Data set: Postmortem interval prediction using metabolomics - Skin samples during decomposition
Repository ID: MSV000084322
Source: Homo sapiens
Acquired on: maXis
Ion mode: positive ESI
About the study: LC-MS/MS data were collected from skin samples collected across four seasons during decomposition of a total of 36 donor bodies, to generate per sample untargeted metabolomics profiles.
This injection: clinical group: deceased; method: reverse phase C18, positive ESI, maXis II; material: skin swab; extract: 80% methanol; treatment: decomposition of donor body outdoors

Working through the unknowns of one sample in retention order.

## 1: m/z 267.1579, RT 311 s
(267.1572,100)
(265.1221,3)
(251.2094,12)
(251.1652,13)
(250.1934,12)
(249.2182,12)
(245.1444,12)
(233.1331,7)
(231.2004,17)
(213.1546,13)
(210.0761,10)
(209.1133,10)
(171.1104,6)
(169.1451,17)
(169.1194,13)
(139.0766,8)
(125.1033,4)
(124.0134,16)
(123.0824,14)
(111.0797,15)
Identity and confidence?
Best ion formula, uncertain: C15H23O4+. A better scan would help confirm this.

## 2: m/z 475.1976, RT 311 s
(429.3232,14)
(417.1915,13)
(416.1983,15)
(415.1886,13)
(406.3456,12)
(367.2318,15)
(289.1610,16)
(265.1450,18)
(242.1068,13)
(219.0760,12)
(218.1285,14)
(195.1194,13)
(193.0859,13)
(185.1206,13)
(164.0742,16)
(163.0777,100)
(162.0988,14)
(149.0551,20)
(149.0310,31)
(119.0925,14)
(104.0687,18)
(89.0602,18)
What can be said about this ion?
Small ions: 89.0602 C4H9O2+. Possible markers: 89.0602 (polyethylene glycol unit). No confident formula. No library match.

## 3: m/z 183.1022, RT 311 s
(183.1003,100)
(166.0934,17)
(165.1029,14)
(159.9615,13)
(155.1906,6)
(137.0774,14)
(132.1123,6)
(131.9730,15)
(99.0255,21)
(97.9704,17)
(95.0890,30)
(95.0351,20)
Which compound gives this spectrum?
Best ion formula, uncertain: C10H15O3+. A better scan would help confirm this. Some main peaks are unassigned, so the spectrum may be mixed.

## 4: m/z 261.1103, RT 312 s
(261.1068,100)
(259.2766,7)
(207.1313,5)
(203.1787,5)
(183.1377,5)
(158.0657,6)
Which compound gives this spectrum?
Best ion formula, uncertain: C13H18NaO4+. This ion alone may not settle the call.

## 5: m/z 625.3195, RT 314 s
(625.3208,100) "C30H50NaO12+ (precursor)"
(623.0051,2)
(622.0257,6)
(614.3629,2)
(607.3454,1)
(438.1966,3)
(437.2104,13) "C21H34NaO8+"
(417.2111,1)
(416.2366,2)
(387.1830,2) "C15H31O11+"
(340.1991,1)
(338.1243,1)
(311.1291,2) "C19H19O4+"
(295.1622,2)
(247.1198,1) "C11H19O6+"
(228.0657,1)
(227.1335,3)
(211.0977,9) "C11H15O4+"
(189.1062,3)
(189.0747,2)
(188.9368,2)
(133.0901,1)
Identity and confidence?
Best ion formula, uncertain: C30H50NaO12+.

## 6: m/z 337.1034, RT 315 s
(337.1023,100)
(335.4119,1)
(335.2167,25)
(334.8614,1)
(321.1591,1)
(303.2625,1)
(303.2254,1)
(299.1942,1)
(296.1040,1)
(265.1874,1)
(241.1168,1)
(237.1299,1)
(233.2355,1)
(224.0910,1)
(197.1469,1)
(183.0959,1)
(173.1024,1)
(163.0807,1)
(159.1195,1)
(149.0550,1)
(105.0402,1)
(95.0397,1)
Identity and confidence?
Best ion formula, uncertain: C18H18NaO5+. This ion alone may not settle the call.

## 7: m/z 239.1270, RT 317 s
(239.1270,10) "C13H19O4+ (precursor)"
(221.1214,4)
(221.0928,4)
(205.1671,3)
(205.1237,4)
(189.0405,4)
(177.1637,4)
(174.1366,2)
(165.0839,3)
(164.0727,9)
(163.0758,100) "C10H11O2+"
(163.0473,18)
(163.0166,4)
(142.1142,4)
(117.0946,16)
(105.0343,22) "C7H5O+"
(105.0023,5)
Annotation?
C13H19O4+; most likely C13H18O4 as [M+H]+. No structure assigned. A better scan would help confirm this.
Structure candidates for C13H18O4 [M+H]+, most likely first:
- 1-(2-hydroxypropoxy)propan-2-yl benzoate, CC(O)COCC(C)OC(=O)c1ccccc1 (0.30)
- 3-(3-hydroxypropoxy)propyl benzoate, O=C(OCCCOCCCO)c1ccccc1 (0.11)
- 2-(2-hydroxypropoxy)propyl benzoate, CC(O)COC(C)COC(=O)c1ccccc1 (0.05)
- 1-(1-hydroxypropan-2-yloxy)propan-2-yl benzoate, CC(CO)OCC(C)OC(=O)c1ccccc1 (0.05)
- 2-(1-hydroxypropan-2-yloxy)propyl benzoate, CC(CO)OC(C)COC(=O)c1ccccc1 (0.03)
- other (0.46)

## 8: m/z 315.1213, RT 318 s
(298.2327,2)
(297.2163,3)
(296.2286,6)
(295.2217,23)
(295.1487,2)
(277.2138,5)
(277.1723,2)
(259.2016,2)
(179.1400,4)
(176.0854,1)
(175.0981,2)
(157.0877,2)
(150.0637,14)
(149.0603,100) "C9H9O2+"
(148.9964,4)
(127.1127,2)
(125.0935,2)
(111.0820,2)
(109.1008,3)
(106.0410,2)
(105.0329,9) "C7H5O+"
(93.0719,2)
What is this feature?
C18H19O5+; most likely C18H18O5 as [M+H]+. No structure assigned. A better scan would help confirm this.
Structure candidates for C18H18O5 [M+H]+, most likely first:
- Diethylene glycol dibenzoate, O=C(OCCOCCOC(=O)c1ccccc1)c1ccccc1 (0.23)
- other (0.77)

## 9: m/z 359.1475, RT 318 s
(357.2267,56)
(305.1151,3)
(304.1985,4)
(295.1478,3)
(294.2035,4)
(277.2430,3)
(215.1131,3)
(213.1247,3)
(213.0788,4)
(189.1153,5)
(180.0725,6)
(179.0685,94) "C10H11O3+"
(178.9907,5)
(175.1071,5)
(164.0809,14)
(163.0749,100) "C10H11O2+"
(157.0901,8)
(127.1051,6)
(121.0304,9)
(111.0834,7)
(107.0463,5)
(105.0235,4)
Annotation?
Best ion formula, uncertain: C20H23O6+.

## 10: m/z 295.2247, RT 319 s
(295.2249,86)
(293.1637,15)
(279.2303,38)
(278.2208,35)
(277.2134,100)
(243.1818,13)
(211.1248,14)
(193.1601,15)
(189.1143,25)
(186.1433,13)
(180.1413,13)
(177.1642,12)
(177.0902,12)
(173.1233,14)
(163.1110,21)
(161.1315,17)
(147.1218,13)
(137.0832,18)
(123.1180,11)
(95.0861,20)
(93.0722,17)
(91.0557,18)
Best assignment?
Best ion formula, uncertain: C18H31O3+.

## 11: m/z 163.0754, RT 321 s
(163.0737,100) "C10H11O2+ (precursor)"
(116.0005,7)
(106.0395,7)
(105.0331,55) "C7H5O+"
(87.0401,9)
Identity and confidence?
Best ion formula, uncertain: C10H11O2+. Possibly formed in the source.

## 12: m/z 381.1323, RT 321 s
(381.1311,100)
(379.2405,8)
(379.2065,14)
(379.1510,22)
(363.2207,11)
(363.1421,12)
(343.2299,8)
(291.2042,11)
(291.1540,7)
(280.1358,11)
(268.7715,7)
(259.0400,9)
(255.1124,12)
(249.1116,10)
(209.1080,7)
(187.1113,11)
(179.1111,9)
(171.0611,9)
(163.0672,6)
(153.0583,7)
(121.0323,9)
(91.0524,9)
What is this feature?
Best ion formula, uncertain: C20H22NaO6+. This ion alone may not settle the call.

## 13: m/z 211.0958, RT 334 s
(193.0656,11)
(175.1437,6)
(149.0602,100) "C9H9O2+ (*CCOC(=O)c1ccccc1)"
(137.0990,7)
(106.0424,5)
(105.0344,43) "C7H5O+ benzoyl"
(105.0144,11)
Best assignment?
[M+H]+ of C11H14O4, probably 2-(2-Hydroxyethoxy)ethyl benzoate, O=C(OCCOCCO)c1ccccc1.
Structure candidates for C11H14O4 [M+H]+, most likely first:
- 2-(2-Hydroxyethoxy)ethyl benzoate, O=C(OCCOCCO)c1ccccc1 (0.73)
- other (0.27)

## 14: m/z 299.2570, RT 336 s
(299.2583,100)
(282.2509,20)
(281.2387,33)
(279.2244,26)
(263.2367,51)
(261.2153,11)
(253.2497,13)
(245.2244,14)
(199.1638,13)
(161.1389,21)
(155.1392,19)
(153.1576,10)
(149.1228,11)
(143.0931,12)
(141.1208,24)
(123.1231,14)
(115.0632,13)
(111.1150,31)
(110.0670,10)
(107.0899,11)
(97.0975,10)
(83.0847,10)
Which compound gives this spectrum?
Best ion formula, uncertain: C18H35O3+. Some main peaks are unassigned, so the spectrum may be mixed.

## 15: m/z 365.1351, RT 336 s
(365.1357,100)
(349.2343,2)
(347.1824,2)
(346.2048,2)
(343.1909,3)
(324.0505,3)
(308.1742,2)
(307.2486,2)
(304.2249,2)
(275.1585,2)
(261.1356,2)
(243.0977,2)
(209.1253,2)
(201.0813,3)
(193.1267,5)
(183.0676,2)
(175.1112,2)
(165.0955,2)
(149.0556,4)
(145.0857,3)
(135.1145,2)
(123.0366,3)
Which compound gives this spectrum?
Ion formula C20H22NaO5+; adduct and structure open. This ion alone may not settle the call.

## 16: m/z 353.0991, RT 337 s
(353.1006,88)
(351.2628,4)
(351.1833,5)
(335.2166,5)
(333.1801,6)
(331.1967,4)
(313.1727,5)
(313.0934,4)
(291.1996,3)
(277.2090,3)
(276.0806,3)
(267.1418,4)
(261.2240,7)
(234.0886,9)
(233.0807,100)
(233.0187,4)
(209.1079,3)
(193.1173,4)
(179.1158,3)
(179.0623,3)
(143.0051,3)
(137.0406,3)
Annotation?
Best ion formula, uncertain: C18H18NaO6+.
Structure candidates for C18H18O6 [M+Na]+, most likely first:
- 3-(2-hydroxybenzoyl)oxybutyl 2-hydroxybenzoate, CC(CCOC(=O)c1ccccc1O)OC(=O)c1ccccc1O (0.10)
- [2-(2-ethoxyethoxycarbonyl)phenyl] 2-hydroxybenzoate, CCOCCOC(=O)c1ccccc1OC(=O)c1ccccc1O (0.03)
- other (0.87)

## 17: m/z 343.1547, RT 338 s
(341.1924,3)
(327.2386,4)
(326.2497,3)
(325.2384,6)
(325.1876,4)
(307.2249,4)
(305.1976,4)
(283.0255,3)
(279.2334,2)
(277.1829,3)
(193.1552,3)
(175.1005,2)
(171.1027,2)
(164.0800,14)
(163.0743,100) "C10H11O2+"
(159.0906,2)
(149.0807,3)
(109.1015,4) "C8H13+"
(106.0355,2)
(105.0329,23) "C7H5O+"
(95.0257,3)
(83.0827,3)
Which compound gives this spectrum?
[M+H]+ of C20H22O5; probably Di(propylene glycol) dibenzoate, CC(COCC(C)OC(=O)c1ccccc1)OC(=O)c1ccccc1 or a near isomer. A better scan would help confirm this.
Structure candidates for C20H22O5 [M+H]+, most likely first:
- Di(propylene glycol) dibenzoate, CC(COCC(C)OC(=O)c1ccccc1)OC(=O)c1ccccc1 (0.42)
- 2-(2-benzoyloxypropoxy)propyl benzoate, CC(COC(=O)c1ccccc1)OCC(C)OC(=O)c1ccccc1 (0.03)
- other (0.55)

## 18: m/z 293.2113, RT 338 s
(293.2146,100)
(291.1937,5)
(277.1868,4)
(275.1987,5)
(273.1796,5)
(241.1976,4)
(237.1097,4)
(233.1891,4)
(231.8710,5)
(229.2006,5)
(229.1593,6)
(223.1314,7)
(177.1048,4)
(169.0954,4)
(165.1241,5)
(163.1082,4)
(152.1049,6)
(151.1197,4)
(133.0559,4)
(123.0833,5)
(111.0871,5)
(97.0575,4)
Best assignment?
Best ion formula, uncertain: C18H29O3+.

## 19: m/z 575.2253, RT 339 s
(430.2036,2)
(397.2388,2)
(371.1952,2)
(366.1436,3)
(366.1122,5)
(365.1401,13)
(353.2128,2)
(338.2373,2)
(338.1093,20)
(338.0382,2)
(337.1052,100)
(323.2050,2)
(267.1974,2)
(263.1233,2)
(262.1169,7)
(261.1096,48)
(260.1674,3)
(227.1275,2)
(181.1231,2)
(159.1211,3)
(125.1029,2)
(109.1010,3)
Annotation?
Best ion formula, uncertain: C31H36NaO9+.

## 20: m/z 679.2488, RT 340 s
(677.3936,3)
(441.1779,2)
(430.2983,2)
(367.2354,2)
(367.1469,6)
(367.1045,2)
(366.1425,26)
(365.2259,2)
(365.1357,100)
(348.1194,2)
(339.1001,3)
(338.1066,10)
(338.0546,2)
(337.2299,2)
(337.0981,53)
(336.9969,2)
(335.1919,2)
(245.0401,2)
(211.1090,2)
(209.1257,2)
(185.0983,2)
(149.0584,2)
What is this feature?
C38H40NaO10+; most likely C19H20O5 as [2M+Na]+. No structure assigned. This ion alone may not settle the call.

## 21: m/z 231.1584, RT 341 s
(231.1583,7) "C12H23O4+ (precursor)"
(175.0992,3)
(158.0899,2)
(157.0860,39) "C8H13O3+ (*C(=O)CCC(=O)OCCCC)"
(119.0350,3)
(103.0282,1)
(102.0277,2)
(101.0237,100) "C4H5O3+"
What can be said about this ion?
[M+H]+ of C12H22O4, probably Dibutyl succinate, CCCCOC(=O)CCC(=O)OCCCC.
Structure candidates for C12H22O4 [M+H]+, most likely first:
- Dibutyl succinate, CCCCOC(=O)CCC(=O)OCCCC (0.82)
- other (0.18)

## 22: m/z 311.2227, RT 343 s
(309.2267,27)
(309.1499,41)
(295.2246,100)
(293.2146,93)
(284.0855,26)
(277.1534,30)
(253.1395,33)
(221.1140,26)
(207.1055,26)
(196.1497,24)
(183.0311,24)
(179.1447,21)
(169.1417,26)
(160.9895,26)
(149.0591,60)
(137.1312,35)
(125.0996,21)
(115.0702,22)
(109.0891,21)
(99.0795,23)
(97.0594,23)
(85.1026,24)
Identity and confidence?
Best ion formula, uncertain: C18H31O4+. A better scan would help confirm this. Some main peaks are unassigned, so the spectrum may be mixed.
